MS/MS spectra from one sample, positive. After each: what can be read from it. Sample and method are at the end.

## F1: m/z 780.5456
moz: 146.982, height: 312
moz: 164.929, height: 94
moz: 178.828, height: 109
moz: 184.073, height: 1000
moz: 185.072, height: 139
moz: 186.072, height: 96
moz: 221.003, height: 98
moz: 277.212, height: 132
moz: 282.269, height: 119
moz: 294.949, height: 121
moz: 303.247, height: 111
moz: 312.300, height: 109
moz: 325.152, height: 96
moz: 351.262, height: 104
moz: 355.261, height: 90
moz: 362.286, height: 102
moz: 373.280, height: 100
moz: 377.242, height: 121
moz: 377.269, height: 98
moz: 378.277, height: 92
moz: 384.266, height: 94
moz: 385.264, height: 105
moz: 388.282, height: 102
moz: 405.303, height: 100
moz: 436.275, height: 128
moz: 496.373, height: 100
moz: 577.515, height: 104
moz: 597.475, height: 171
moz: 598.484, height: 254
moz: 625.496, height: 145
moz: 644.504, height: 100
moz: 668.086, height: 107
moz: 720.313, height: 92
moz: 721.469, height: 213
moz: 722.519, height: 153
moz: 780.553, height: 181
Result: Ion formula probably C42H80NNaO8P+. This ion alone may not settle the call. tR 8.5 min.
Peak assignments: 780.553 C42H80NNaO8P+ precursor; 377.269 C23H37O4+; 362.286 C26H36N+; 325.152 C15H27NaO4P+; 277.212 C16H30NaO2+; 186.072 C6H13NNaO4+; 146.982 C2H5NaO4P+

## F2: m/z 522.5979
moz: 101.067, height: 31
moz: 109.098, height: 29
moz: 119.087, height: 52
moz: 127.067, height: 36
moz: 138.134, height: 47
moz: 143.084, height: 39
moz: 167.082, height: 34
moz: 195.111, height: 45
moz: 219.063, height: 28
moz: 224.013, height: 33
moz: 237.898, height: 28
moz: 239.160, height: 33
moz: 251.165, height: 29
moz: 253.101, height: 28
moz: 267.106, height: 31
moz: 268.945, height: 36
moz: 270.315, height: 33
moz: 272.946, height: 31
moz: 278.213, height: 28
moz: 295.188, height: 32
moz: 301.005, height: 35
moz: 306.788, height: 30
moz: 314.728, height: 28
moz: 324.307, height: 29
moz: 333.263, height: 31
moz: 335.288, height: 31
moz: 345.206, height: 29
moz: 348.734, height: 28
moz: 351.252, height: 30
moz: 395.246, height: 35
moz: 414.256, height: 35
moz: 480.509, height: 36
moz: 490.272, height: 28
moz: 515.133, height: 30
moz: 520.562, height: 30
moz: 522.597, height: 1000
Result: Ion formula probably C36H76N+. tR 8.9 min.

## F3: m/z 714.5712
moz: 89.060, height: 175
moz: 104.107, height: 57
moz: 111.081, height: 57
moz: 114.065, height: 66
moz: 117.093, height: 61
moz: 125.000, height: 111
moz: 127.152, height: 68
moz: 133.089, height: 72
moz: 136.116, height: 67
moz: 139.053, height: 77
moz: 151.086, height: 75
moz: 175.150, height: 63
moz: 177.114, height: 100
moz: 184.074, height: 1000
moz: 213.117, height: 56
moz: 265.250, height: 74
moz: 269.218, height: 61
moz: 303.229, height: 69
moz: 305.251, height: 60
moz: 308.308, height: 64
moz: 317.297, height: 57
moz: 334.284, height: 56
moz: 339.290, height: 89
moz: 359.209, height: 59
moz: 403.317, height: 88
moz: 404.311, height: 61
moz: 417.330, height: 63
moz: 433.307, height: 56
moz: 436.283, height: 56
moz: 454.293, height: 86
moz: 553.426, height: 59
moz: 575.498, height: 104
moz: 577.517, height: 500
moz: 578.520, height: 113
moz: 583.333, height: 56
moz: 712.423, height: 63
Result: Low-mass fragments fit 114.065 C4H8N3O+, 111.081 C7H11O+, 104.107 C5H14NO+, 89.060 C4H9O2+. Often a marker: 89.060 (polyethylene glycol unit); isomers are possible. Formula: undetermined. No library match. tR 9.3 min.

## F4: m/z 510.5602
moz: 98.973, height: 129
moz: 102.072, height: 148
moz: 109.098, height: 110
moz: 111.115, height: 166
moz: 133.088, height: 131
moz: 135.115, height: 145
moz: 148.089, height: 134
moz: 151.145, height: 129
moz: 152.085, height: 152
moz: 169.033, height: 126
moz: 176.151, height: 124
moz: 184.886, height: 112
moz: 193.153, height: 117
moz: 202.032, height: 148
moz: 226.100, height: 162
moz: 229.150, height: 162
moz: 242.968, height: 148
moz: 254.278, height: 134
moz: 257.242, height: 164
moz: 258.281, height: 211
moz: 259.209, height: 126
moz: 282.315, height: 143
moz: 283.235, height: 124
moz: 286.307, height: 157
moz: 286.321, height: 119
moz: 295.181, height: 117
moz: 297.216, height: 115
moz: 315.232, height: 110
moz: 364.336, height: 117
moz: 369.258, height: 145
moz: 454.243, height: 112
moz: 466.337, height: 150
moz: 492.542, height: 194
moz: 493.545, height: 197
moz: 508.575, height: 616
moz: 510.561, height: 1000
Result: Ion formula probably C34H72NO+. A better scan would help confirm this. Much of the strong signal is not assigned to this ion. tR 9.4 min.

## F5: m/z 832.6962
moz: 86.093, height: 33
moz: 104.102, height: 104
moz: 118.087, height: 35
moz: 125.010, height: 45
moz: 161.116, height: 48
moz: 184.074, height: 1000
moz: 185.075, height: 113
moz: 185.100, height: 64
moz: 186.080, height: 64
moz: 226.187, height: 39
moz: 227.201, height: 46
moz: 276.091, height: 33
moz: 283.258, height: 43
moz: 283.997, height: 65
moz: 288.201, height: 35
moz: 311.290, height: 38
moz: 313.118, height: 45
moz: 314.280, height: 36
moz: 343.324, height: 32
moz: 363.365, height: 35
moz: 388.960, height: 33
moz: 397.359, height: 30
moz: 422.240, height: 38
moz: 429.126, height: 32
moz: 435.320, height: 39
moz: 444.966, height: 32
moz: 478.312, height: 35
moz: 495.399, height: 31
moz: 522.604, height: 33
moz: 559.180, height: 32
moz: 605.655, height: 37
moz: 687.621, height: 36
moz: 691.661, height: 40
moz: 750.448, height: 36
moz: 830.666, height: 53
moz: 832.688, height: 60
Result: Ion formula probably C47H96N2O7P+. The selected precursor is its M+1 isotope peak. tR 9.7 min.

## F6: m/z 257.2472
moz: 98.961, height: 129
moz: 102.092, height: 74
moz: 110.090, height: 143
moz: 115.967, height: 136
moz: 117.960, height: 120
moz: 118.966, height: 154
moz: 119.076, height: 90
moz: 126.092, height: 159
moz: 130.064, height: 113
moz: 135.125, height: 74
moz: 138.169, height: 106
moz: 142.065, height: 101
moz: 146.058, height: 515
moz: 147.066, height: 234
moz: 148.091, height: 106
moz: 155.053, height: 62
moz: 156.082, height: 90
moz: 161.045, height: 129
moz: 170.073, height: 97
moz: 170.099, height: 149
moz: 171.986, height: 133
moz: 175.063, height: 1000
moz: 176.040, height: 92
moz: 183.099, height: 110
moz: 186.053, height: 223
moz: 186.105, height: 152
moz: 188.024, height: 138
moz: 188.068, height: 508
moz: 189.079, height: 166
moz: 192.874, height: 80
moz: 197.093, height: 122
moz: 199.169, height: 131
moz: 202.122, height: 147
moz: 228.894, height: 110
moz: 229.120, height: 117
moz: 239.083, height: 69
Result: Ion formula probably C16H33O2+. Much of the strong signal is not assigned to this ion. tR 9.0 min.

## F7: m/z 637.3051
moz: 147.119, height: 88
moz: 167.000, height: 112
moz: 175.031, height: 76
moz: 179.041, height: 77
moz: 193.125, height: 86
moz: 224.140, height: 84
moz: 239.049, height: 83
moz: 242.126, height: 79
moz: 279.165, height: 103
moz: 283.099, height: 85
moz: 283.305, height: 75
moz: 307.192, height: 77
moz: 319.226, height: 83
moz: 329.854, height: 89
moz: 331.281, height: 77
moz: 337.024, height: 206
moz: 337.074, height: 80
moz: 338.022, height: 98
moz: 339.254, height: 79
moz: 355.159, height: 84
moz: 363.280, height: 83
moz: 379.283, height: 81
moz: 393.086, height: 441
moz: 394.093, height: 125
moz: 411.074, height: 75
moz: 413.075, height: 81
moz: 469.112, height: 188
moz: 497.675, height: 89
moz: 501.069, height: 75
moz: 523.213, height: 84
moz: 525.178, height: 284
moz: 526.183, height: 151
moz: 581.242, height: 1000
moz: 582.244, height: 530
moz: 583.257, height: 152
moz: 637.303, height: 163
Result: Neutral losses: C4H8 to 581.242. Formula: undetermined. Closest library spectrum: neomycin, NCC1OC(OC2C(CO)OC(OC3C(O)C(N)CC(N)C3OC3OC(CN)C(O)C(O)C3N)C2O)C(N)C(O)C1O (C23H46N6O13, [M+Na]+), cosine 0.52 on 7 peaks; too weak to name it. tR 8.8 min.

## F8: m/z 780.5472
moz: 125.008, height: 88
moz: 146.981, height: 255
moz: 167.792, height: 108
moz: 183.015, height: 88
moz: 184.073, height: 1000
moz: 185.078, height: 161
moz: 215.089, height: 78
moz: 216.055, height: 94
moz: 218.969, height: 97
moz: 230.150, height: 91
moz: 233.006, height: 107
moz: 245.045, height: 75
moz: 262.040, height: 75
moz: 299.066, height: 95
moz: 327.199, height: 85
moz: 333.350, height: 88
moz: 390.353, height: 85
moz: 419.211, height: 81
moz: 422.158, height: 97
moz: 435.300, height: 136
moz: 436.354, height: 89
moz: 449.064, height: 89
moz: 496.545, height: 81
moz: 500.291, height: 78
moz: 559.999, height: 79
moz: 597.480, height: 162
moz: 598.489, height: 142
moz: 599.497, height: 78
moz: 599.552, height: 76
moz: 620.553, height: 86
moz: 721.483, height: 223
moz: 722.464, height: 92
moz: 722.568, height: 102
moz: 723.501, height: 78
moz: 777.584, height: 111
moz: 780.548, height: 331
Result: Ion formula probably C42H80NNaO8P+. Class: Glycerophospholipids. A better scan would help confirm this. tR 9.1 min.
Peak assignments: 780.548 C42H80NNaO8P+ precursor; 599.552 C37H76O3P+ loss of C5H4NNaO5; 598.489 C33H70NNaO4P+ loss of C9H10O4; 496.545 C33H70NO+; 245.045 C13H9O5+; 230.150 C13H21NNaO+; 218.969 C6H4O7P+; 215.089 C8H16NaO5+; 146.981 C2H5NaO4P+

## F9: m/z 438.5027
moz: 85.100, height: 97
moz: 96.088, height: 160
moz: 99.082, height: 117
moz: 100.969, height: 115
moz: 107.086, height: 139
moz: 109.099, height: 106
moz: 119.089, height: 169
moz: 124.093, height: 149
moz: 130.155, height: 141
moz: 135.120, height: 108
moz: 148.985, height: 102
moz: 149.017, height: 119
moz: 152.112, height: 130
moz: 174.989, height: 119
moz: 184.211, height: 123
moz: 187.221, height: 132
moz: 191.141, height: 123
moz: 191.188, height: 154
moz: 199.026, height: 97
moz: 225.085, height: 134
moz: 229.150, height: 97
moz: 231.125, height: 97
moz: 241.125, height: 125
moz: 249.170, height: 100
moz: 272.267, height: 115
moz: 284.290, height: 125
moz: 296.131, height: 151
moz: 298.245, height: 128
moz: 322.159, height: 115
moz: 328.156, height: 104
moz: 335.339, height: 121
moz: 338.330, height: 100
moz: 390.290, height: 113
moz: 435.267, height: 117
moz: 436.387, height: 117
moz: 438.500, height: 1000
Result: Ion formula probably C30H64N+. A better scan would help confirm this. Much of the strong signal is not assigned to this ion. tR 9.9 min.

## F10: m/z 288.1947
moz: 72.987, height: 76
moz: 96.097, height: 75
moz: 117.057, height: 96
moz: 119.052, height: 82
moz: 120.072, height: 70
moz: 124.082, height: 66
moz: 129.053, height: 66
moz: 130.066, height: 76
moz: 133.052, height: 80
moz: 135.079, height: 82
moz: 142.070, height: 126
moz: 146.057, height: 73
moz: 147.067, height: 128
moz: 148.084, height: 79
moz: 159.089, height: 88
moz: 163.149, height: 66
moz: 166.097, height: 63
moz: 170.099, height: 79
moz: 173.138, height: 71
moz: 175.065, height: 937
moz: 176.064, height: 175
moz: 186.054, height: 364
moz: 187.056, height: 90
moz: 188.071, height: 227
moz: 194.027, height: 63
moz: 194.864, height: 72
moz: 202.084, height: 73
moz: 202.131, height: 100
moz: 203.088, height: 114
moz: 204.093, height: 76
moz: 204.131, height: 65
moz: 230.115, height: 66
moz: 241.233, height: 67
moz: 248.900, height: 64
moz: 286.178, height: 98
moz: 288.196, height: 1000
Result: Ion formula probably C18H26NO2+. Much of the strong signal is not assigned to this ion. tR 9.9 min.

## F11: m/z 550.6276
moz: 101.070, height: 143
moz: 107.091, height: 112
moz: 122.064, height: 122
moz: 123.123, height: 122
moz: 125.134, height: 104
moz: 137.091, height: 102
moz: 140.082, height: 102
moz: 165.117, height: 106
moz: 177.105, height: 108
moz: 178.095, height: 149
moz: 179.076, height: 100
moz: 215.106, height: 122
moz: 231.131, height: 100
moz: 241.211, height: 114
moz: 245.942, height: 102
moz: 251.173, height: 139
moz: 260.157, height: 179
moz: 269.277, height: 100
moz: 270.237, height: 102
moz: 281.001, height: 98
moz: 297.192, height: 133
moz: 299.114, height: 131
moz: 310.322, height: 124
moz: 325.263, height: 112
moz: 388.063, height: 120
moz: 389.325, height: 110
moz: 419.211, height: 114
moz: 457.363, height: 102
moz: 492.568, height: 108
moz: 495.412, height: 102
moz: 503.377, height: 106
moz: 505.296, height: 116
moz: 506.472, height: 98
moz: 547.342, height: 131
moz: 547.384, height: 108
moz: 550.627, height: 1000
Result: Ion formula probably C38H80N+. Much of the strong signal is not assigned to this ion. tR 9.8 min.

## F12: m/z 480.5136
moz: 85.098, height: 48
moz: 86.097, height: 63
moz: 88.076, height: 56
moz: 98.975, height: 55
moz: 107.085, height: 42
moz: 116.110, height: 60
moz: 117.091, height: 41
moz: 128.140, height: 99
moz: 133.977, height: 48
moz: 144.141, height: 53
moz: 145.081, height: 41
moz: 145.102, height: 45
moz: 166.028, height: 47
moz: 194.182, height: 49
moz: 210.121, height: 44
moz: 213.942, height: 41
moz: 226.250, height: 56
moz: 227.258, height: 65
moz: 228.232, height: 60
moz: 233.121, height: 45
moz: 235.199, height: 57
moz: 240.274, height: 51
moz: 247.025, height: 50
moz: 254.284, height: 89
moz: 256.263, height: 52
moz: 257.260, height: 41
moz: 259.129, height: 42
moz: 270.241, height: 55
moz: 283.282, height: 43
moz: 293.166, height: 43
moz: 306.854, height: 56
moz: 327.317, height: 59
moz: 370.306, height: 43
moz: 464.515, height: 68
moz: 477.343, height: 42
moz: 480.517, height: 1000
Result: Ion formula probably C32H66NO+. A better scan would help confirm this. tR 9.4 min.

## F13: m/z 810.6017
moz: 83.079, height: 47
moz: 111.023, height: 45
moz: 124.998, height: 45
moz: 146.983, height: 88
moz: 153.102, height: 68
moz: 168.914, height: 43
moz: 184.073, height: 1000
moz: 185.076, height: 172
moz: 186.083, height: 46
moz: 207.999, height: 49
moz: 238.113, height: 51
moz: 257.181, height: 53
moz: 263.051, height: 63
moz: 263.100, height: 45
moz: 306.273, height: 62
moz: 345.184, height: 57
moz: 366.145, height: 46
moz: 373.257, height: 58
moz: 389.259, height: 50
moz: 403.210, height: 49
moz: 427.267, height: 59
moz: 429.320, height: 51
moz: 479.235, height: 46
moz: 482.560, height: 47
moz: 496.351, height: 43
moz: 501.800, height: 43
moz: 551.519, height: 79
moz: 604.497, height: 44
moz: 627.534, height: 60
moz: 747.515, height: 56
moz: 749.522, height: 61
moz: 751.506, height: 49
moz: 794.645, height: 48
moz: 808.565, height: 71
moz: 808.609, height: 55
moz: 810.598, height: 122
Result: Probably PC 38:4, C46H84NO8P, as [M+H]+. tR 8.7 min.
Peak assignments: 810.598 C46H85NO8P+ precursor; 627.534 C41H71O4+ loss of C5H14NO4P; 551.519 C39H67O+; 366.145 C18H25NO5P+; 207.999 C5H7NO6P+; 184.073 C5H15NO4P+; 124.998 C2H6O4P+

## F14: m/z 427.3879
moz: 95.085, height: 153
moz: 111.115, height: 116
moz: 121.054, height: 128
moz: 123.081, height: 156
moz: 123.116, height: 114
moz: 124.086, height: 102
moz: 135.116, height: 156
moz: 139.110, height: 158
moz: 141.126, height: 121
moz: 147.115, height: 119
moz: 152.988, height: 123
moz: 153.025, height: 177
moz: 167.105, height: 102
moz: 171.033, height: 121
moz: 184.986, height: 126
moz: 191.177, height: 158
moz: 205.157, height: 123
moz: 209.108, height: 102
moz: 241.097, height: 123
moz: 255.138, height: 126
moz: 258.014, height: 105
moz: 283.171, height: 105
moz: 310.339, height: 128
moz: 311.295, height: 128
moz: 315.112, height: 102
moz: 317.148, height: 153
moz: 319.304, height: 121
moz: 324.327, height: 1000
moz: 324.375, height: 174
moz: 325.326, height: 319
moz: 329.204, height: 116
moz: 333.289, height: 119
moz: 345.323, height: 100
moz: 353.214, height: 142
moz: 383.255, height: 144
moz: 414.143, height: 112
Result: Ion formula probably C25H51N2O3+. tR 8.8 min.

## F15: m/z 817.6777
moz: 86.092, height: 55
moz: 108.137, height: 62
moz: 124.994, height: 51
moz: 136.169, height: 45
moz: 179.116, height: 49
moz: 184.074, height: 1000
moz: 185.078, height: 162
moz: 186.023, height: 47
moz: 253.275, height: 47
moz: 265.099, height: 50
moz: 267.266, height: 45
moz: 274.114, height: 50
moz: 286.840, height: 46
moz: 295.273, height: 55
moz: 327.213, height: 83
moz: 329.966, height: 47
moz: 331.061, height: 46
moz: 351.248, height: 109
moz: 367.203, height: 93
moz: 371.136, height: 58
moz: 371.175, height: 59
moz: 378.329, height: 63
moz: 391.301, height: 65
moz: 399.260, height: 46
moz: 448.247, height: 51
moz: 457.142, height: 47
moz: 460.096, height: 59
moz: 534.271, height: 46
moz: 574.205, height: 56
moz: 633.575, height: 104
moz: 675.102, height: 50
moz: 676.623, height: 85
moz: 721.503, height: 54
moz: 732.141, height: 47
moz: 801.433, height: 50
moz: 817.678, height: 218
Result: Ion C46H94N2O7P+, likely [M+NH4]+ of C46H90NO7P; structure open. Class: Glycerophospholipids. tR 8.4 min.
Peak assignments: 817.678 C46H94N2O7P+ precursor; 676.623 C43H82NO4+ loss of C3H12NO3P; 399.260 C17H40N2O6P+; 391.301 C28H39O+; 295.273 C18H35N2O+; 184.074 C5H15NO4P+

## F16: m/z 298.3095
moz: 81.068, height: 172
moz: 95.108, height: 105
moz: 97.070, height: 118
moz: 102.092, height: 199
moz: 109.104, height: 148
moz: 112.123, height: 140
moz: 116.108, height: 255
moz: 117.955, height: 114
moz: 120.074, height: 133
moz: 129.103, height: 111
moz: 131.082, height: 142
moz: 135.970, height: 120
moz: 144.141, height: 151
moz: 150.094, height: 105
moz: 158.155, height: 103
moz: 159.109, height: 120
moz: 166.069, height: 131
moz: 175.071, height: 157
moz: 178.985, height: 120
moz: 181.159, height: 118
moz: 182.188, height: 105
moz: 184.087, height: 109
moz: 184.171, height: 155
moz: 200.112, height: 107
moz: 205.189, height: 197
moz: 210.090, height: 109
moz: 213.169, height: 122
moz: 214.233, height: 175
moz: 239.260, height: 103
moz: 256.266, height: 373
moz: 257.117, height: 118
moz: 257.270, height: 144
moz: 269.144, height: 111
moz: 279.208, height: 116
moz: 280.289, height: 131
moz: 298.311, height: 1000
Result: Ion formula probably C19H40NO+. Much of the strong signal is not assigned to this ion. tR 9.5 min.

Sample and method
Source: Pseudomonas aeruginosa
Instrument: maXis
Treatment: bicarbonate
Strain: PACF09
Data set: Bicarbonate and Pseudomonas 3D
